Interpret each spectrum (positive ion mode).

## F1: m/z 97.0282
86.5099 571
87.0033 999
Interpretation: Ion formula probably C5H5O2+. A better scan would help confirm this. It comes off at 600 s.

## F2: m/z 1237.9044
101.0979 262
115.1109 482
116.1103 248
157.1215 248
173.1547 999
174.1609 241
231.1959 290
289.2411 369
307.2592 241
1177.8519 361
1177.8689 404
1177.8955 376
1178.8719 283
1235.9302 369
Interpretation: Precursor loses C2H4O2 to 1177.8955. By mass alone: 101.0979 C6H13O+. It comes off at 522 s.

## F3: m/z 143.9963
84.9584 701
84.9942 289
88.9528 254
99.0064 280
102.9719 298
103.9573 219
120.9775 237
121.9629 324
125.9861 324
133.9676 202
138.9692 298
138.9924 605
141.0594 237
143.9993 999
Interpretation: Likely inorganic or metal-containing ion. A better scan would help confirm this. It comes off at 599 s.

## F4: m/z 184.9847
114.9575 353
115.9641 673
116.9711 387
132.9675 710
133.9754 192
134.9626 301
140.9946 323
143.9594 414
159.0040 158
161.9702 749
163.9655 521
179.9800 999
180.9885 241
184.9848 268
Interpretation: Likely inorganic or metal-containing ion. It comes off at 599 s.

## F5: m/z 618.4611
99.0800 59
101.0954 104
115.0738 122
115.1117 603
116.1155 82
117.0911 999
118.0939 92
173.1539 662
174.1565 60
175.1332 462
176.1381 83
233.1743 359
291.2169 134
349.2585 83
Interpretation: Tentative formulas, best first: C33H64NO9+ 0.15. It comes off at 530 s.

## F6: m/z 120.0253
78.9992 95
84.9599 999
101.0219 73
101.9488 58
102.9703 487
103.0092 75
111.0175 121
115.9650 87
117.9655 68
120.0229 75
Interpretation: Likely inorganic or metal-containing ion. It comes off at 599 s.

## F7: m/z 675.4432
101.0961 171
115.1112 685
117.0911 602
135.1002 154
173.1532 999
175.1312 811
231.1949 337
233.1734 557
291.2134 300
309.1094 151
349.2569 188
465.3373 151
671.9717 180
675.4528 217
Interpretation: By mass alone: 135.1002 C6H15O3+. Tentative formulas, best first: C39H63O9+ 0.17; C46H59O4+ 0.15. It comes off at 545 s.

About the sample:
Sample origin: Homo sapiens
Acquired on: maXis
Preparation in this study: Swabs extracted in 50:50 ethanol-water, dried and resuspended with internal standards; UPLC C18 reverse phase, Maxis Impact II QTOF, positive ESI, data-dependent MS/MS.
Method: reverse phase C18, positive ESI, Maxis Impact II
Time: Week 5
Clinical group: healthy
Material: skin swab, armpit
Title: Lululemon clothes study
